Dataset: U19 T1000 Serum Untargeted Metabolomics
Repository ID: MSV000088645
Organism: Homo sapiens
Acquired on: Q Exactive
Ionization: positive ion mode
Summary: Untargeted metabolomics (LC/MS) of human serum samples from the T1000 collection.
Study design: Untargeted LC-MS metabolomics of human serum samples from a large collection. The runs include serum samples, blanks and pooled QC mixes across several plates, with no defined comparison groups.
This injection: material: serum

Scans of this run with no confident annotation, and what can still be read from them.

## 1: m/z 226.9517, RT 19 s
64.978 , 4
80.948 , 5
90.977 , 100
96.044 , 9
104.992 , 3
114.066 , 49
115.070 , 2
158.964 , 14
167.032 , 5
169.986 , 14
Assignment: Reads as inorganic or metal-containing ion.

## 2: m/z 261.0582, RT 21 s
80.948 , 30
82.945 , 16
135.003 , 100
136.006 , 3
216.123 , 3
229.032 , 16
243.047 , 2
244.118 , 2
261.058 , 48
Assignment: Ion formula probably C8H14NaO8+. Some main peaks are unassigned, so the spectrum may be mixed.

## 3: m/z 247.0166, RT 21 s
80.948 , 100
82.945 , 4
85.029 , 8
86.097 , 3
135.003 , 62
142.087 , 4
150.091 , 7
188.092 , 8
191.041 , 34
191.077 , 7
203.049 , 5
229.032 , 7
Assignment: No formula scored well. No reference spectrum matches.
